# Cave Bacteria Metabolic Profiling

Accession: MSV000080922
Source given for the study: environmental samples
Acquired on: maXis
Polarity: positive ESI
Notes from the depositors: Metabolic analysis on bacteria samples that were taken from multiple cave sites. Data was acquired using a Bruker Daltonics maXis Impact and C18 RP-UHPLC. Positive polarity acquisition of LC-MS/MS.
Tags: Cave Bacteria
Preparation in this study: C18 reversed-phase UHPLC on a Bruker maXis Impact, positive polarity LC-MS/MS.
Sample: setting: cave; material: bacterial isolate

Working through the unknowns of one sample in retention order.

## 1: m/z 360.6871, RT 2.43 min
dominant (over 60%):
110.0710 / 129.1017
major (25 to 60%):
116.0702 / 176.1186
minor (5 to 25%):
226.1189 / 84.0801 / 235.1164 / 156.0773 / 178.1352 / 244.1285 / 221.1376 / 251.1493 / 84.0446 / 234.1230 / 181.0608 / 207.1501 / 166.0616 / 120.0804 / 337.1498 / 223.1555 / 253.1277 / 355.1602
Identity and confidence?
Small ions: 116.0702 C5H10NO2+, 84.0801 C5H10N+. No formula scored well. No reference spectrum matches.

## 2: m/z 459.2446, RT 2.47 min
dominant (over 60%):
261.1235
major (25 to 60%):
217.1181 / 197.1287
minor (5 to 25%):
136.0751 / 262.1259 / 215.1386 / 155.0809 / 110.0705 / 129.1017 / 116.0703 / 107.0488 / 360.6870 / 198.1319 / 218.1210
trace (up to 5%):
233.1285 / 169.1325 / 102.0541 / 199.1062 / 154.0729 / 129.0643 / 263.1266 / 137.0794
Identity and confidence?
Likely formula C20H34N4O8 ([M+H]+, ion C20H35N4O8+). A better scan would help confirm this.
Ranked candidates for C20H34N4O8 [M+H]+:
0.08 CCC(C)C(NC(=O)C(N)CCC(=O)O)C(=O)N1CCCC1C(=O)NC(C(=O)O)C(C)O (in silico)
0.05 CC(C)CC(NC(=O)C(N)CCC(=O)O)C(=O)N1CCCC1C(=O)NC(C(=O)O)C(C)O (in silico)
0.87 not listed
Peak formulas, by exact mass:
107.0488: C7H7O+
110.0705: C5H8N3+
116.0703: C5H10NO2+
129.1017: C6H13N2O+
136.0751: C8H10NO+
155.0809: C7H11N2O2+
169.1325: C9H17N2O+
197.1287: C10H17N2O2+
215.1386: C10H19N2O3+
217.1181: C9H17N2O4+
233.1285: C13H17N2O2+

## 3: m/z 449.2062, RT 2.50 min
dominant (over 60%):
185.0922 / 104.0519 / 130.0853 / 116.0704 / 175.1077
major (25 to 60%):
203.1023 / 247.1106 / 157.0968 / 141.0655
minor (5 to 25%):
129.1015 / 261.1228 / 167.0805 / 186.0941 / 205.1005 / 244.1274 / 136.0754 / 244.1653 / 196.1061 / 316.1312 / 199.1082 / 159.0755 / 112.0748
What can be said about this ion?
Tentatively CSCCC(NC(=O)C(NC(=O)C(N)C(C)O)C(C)O)C(=O)N1CCCC1C(=O)O or a related isomer (C18H32N4O7S, [M+H]+).
Ranked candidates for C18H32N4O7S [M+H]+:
0.58 CSCCC(NC(=O)C(NC(=O)C(N)C(C)O)C(C)O)C(=O)N1CCCC1C(=O)O
0.42 not listed
Peak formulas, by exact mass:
104.0519: C4H10NS+
112.0748: C6H10NO+
116.0704: C5H10NO2+
129.1015: C6H13N2O+
130.0853: C6H12NO2+
136.0754: C8H10NO+
141.0655: C6H9N2O2+
157.0968: C7H13N2O2+
159.0755: C6H11N2O3+
167.0805: C8H11N2O2+
175.1077: C7H15N2O3+
185.0922: C8H13N2O3+
199.1082: C9H15N2O3+
203.1023: C8H15N2O4+
244.1274: C10H18N3O4+
244.1653: C11H22N3O3+
247.1106: C10H19N2O3S+

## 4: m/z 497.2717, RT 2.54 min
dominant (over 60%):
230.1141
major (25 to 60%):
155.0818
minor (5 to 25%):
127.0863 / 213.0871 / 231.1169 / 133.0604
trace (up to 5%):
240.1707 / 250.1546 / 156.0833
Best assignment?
Tentatively CCC(C)C(NC(=O)C1CCCN1C(=O)CN)C(=O)N1CCCC1C(=O)NC(CC(N)=O)C(=O)O or a related isomer (C22H36N6O7, [M+H]+).
Ranked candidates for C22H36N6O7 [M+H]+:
0.30 CCC(C)C(NC(=O)C1CCCN1C(=O)CN)C(=O)N1CCCC1C(=O)NC(CC(N)=O)C(=O)O
0.10 CC(C)CC(NC(=O)C1CCCN1C(=O)CN)C(=O)N1CCCC1C(=O)NC(CC(N)=O)C(=O)O (in silico)
0.60 not listed
Peak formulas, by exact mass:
127.0863: C6H11N2O+
133.0604: C4H9N2O3+
155.0818: C7H11N2O2+
230.1141: C9H16N3O4+

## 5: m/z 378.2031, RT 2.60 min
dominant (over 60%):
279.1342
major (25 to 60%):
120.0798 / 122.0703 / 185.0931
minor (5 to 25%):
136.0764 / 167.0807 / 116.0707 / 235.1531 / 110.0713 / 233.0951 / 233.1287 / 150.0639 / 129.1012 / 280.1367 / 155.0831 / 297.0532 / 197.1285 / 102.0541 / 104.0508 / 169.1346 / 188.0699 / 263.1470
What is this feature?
Likely formula C19H27N3O5 ([M+H]+, ion C19H28N3O5+). A better scan would help confirm this.
Ranked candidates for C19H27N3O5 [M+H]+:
0.48 Val-Pro-Tyr, CC(C)C(N)C(=O)N1CCCC1C(=O)NC(Cc1ccc(O)cc1)C(=O)O
0.52 not listed
Peak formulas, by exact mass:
102.0541: C4H8NO2+
104.0508: C7H6N+
110.0713: C5H8N3+
116.0707: C5H10NO2+
120.0798: C8H10N+
122.0703: C6H8N3+
129.1012: C6H13N2O+
136.0764: C8H10NO+
155.0831: C7H11N2O2+
167.0807: C8H11N2O2+
169.1346: C9H17N2O+
185.0931: C8H13N2O3+
188.0699: C11H10NO2+
197.1285: C10H17N2O2+
233.0951: C17H13O+
233.1287: C13H17N2O2+
235.1531: C11H23O5+
279.1342: C14H19N2O4+ (C5H9NO lost)

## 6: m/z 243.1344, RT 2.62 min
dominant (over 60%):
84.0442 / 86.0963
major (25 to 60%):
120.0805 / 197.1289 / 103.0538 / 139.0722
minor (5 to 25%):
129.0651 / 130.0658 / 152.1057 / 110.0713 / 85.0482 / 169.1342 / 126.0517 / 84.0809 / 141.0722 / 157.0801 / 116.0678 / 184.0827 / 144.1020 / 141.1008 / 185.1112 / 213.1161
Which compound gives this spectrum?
Tentative composition C11H19N2O4+.
Ranked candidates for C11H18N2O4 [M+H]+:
0.10 Pyroglutamylleucine, CC(C)CC(NC(=O)C1CCC(=O)N1)C(=O)O
0.90 not listed
Peak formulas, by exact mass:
84.0442: C4H6NO+
84.0809: C5H10N+
86.0963: C5H12N+
103.0538: C8H7+
120.0805: C8H10N+
129.0651: C5H9N2O2+
130.0658: C9H8N+
139.0722: C3H11N2O4+
141.1008: C7H13N2O+
144.1020: C7H14NO2+ (C4H5NO2 lost)
152.1057: C9H14NO+ (C2H5NO3 lost)
169.1342: C9H17N2O+ (C2H2O3 lost)
197.1289: C10H17N2O2+ (CH2O2 lost)

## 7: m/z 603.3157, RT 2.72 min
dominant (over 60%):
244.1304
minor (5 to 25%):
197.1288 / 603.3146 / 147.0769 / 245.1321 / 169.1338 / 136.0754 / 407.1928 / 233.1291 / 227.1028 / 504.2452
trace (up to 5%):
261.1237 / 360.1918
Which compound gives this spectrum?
[M+H]+ of C29H42N6O8; probably CC(C)C(N)C(=O)N1CCCC1C(=O)NC(Cc1ccc(O)cc1)C(=O)N1CCCC1C(=O)NC(CCC(N)=O)C(=O)O or a near isomer.
Ranked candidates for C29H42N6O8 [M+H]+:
0.78 CC(C)C(N)C(=O)N1CCCC1C(=O)NC(Cc1ccc(O)cc1)C(=O)N1CCCC1C(=O)NC(CCC(N)=O)C(=O)O
0.22 not listed
Peak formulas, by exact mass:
136.0754: C8H10NO+
147.0769: C5H11N2O3+
169.1338: C9H17N2O+
197.1288: C10H17N2O2+
233.1291: C13H17N2O2+
244.1304: C10H18N3O4+
261.1237: C14H17N2O3+
504.2452: C24H34N5O7+ (C5H9NO lost)
603.3146: C29H43N6O8+ precursor

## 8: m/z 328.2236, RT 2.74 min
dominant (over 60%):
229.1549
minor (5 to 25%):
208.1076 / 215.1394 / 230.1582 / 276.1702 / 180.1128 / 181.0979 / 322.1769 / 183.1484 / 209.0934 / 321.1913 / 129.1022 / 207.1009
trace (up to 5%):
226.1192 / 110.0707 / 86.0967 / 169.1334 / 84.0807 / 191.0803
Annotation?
Tentatively CCC(C)C(NC(=O)C1CCCN1C(=O)C(N)C(C)C)C(=O)O or a related isomer (C16H29N3O4, [M+H]+).
Ranked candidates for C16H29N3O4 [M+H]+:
0.15 CCC(C)C(NC(=O)C1CCCN1C(=O)C(N)C(C)C)C(=O)O
0.15 Diprotin B, CC(C)CC(NC(=O)C1CCCN1C(=O)C(N)C(C)C)C(=O)O
0.70 not listed
Peak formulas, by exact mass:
86.0967: C5H12N+
110.0707: C5H8N3+
129.1022: C6H13N2O+
180.1128: C9H14N3O+
181.0979: C9H13N2O2+
183.1484: C10H19N2O+
215.1394: C10H19N2O3+
226.1192: C10H16N3O3+
229.1549: C11H21N2O3+ (C5H9NO lost)
276.1702: C15H22N3O2+ (CH8O2 lost)

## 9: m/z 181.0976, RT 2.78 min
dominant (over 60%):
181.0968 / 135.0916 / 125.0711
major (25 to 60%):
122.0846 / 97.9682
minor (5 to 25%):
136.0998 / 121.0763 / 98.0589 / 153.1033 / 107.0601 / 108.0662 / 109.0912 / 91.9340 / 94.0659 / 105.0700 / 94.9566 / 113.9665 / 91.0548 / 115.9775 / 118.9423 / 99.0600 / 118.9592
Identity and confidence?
Tentative composition C9H13N2O2+.
Peak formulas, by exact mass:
91.0548: C7H7+ (C2H6N2O2 lost)
94.0659: C6H8N+ (C3H5NO2 lost)
98.0589: C5H8NO+ (C4H5NO lost)
105.0700: C8H9+ (CH4N2O2 lost)
107.0601: C6H7N2+ (C3H6O2 lost)
121.0763: C7H9N2+ (C2H4O2 lost)
125.0711: C6H9N2O+ (C3H4O lost)
135.0916: C8H11N2+ (CH2O2 lost)
153.1033: C8H13N2O+ (CO lost)
181.0968: C9H13N2O2+ precursor

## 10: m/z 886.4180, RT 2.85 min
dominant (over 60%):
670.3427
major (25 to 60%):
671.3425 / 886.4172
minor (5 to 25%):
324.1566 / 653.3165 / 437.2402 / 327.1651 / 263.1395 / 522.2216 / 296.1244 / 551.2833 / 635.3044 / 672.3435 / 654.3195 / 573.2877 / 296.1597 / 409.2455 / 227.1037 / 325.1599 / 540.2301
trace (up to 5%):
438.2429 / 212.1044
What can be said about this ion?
Likely formula C37H59N9O16 ([M+H]+, ion C37H60N9O16+).

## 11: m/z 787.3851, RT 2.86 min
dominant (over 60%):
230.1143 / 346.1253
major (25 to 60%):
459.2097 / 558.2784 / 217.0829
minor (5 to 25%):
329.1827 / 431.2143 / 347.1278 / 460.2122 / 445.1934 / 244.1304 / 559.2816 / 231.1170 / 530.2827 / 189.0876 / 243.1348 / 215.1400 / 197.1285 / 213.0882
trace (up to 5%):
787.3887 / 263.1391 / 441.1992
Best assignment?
Likely formula C33H54N8O14 ([M+H]+, ion C33H55N8O14+).
Peak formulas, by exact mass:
197.1285: C10H17N2O2+
215.1400: C10H19N2O3+
787.3887: C33H55N8O14+ precursor

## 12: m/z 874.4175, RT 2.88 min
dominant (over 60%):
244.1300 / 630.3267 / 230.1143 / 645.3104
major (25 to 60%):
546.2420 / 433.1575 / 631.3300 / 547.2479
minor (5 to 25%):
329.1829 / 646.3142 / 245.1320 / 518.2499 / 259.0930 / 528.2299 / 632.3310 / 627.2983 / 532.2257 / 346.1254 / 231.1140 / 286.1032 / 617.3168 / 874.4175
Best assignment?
Tentative composition C36H60N9O16+.

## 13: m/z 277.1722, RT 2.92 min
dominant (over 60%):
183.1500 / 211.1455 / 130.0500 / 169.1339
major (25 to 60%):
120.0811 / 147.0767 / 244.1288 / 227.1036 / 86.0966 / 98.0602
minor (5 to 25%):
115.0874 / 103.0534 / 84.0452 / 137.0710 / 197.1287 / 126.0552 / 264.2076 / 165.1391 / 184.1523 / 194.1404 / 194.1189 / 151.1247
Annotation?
Small ions: 151.1247 C9H15N2+, 115.0874 C5H11N2O+, 86.0966 C5H12N+, 84.0452 C4H6NO+. No formula scored well. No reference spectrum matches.

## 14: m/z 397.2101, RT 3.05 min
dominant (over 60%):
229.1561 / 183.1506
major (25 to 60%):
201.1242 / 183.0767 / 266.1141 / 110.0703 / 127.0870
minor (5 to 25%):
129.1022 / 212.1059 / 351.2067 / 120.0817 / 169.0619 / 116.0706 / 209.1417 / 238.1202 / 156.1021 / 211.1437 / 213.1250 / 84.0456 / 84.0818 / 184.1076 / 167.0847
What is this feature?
Likely formula C18H28N4O6 ([M+H]+, ion C18H29N4O6+). A better scan would help confirm this.
Peak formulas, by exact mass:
84.0456: C4H6NO+
84.0818: C5H10N+
110.0703: C5H8N3+
116.0706: C5H10NO2+
120.0817: C8H10N+
127.0870: C6H11N2O+
129.1022: C6H13N2O+
156.1021: C8H14NO2+
167.0847: C13H11+
169.0619: C7H9N2O3+
183.0767: C8H11N2O3+
183.1506: C10H19N2O+
184.1076: C8H14N3O2+
201.1242: C9H17N2O3+
211.1437: C11H19N2O2+
212.1059: C14H14NO+
213.1250: C10H17N2O3+
229.1561: C11H21N2O3+
266.1141: C12H16N3O4+
351.2067: C17H27N4O4+ (CH2O2 lost)

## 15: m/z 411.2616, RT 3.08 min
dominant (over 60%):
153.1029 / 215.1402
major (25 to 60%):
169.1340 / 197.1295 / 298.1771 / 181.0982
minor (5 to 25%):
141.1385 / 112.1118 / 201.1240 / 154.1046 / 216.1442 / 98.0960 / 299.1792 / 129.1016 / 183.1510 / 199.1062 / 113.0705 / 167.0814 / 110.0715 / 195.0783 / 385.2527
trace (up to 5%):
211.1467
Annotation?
Likely formula C20H34N4O5 ([M+H]+, ion C20H35N4O5+).
Peak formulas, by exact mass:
98.0960: C6H12N+
110.0715: C5H8N3+
112.1118: C7H14N+
113.0705: C5H9N2O+
129.1016: C6H13N2O+
141.1385: C8H17N2+
153.1029: C8H13N2O+
167.0814: C8H11N2O2+
169.1340: C9H17N2O+
181.0982: C9H13N2O2+
183.1510: C10H19N2O+
197.1295: C10H17N2O2+
199.1062: C9H15N2O3+
201.1240: C9H17N2O3+
215.1402: C10H19N2O3+

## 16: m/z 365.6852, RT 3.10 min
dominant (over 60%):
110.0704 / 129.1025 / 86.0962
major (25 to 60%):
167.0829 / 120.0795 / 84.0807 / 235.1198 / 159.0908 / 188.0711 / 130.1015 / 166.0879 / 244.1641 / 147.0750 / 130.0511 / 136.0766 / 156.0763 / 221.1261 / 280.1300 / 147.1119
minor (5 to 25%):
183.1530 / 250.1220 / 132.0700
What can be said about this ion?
Small ions: 147.0750 C5H11N2O3+, 86.0962 C5H12N+, 84.0807 C5H10N+. No formula scored well. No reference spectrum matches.

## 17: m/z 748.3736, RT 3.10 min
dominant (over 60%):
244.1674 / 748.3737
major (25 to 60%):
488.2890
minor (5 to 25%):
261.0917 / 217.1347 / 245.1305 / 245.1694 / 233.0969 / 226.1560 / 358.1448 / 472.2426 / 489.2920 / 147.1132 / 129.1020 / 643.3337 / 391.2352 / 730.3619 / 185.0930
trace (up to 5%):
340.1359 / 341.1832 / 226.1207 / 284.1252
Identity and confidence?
[M+H]+ of C35H53N7O9S; probably CSCCC(NC(=O)C(N)CCC(=O)O)C(=O)N1CCCC1C(=O)NC(Cc1ccccc1)C(=O)N1CCCC1C(=O)NC(CCCCN)C(=O)O or a near isomer.
Ranked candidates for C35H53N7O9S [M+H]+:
0.74 CSCCC(NC(=O)C(N)CCC(=O)O)C(=O)N1CCCC1C(=O)NC(Cc1ccccc1)C(=O)N1CCCC1C(=O)NC(CCCCN)C(=O)O
0.26 not listed
Peak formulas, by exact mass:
129.1020: C6H13N2O+
147.1132: C6H15N2O2+
185.0930: C8H13N2O3+
226.1560: C11H20N3O2+
730.3619: C35H52N7O8S+ (H2O lost)
748.3737: C35H54N7O9S+ precursor

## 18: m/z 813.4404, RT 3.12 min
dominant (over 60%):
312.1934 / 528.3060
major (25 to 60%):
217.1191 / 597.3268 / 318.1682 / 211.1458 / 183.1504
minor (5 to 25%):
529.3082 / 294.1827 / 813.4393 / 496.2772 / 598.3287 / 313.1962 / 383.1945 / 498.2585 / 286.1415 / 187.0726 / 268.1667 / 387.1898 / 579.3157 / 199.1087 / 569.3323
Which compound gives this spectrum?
Likely formula C36H60N8O13 ([M+H]+, ion C36H61N8O13+).
Peak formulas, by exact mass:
183.1504: C10H19N2O+
199.1087: C9H15N2O3+
813.4393: C36H61N8O13+ precursor

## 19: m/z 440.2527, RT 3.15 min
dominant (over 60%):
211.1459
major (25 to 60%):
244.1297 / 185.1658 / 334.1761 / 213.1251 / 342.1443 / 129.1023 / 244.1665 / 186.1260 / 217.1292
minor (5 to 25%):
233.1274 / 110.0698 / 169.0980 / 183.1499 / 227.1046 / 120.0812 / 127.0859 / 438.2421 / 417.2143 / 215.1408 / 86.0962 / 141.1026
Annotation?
Tentative composition C20H34N5O6+. A better scan would help confirm this.
Peak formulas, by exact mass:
86.0962: C5H12N+
110.0698: C5H8N3+
120.0812: C8H10N+
127.0859: C6H11N2O+
129.1023: C6H13N2O+
141.1026: C7H13N2O+
169.0980: C8H13N2O2+
183.1499: C10H19N2O+
185.1658: C10H21N2O+
217.1292: C8H17N4O3+
233.1274: C13H17N2O2+
244.1297: C10H18N3O4+
244.1665: C11H22N3O3+
342.1443: C13H20N5O6+ (C7H14 lost)

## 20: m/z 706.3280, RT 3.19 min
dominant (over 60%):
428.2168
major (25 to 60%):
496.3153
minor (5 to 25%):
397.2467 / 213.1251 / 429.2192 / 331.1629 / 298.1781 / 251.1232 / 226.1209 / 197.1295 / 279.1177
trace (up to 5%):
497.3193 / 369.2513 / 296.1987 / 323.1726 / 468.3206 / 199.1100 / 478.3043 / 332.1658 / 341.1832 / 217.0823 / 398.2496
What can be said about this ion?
Likely formula C32H47N7O9S ([M+H]+, ion C32H48N7O9S+). A better scan would help confirm this.
Ranked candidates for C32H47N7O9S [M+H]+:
0.15 CSCCC(N)C(=O)NC(Cc1ccccc1)C(=O)N1CCCC1C(=O)N1CCCC1C(=O)NC(CCC(N)=O)C(=O)NC(CO)C(=O)O (in silico)
0.85 not listed
Peak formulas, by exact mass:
197.1295: C10H17N2O2+

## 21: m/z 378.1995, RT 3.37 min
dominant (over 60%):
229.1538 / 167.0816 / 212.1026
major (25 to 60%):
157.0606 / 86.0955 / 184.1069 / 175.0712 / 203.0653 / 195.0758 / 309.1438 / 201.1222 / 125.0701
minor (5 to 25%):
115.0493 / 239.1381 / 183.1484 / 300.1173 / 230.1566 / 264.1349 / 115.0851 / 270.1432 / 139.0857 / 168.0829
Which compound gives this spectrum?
Probably not a sample metabolite as such: magnesium adduct ion, MgC18H30N2O5+.

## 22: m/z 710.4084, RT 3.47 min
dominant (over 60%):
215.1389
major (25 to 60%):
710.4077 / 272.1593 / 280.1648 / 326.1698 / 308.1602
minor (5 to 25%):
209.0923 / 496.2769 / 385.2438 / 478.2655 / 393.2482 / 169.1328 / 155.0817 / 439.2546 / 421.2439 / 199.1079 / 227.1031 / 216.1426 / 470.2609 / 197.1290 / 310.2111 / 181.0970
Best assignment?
Tentatively CC(C)CC(NC(=O)C(NC(=O)C1CCCN1C(=O)C(N)CCC(=O)O)C(C)C)C(=O)NCC(=O)N1CCCC1C(=O)NC(C(=O)O)C(C)C or a related isomer (C33H55N7O10, [M+H]+). Likely class: Polypeptides.
Ranked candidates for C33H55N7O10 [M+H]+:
0.66 CC(C)CC(NC(=O)C(NC(=O)C1CCCN1C(=O)C(N)CCC(=O)O)C(C)C)C(=O)NCC(=O)N1CCCC1C(=O)NC(C(=O)O)C(C)C
0.34 not listed
Peak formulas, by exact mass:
155.0817: C7H11N2O2+
169.1328: C9H17N2O+
181.0970: C9H13N2O2+
197.1290: C10H17N2O2+
199.1079: C9H15N2O3+
209.0923: C10H13N2O3+
215.1389: C10H19N2O3+
710.4077: C33H56N7O10+ precursor
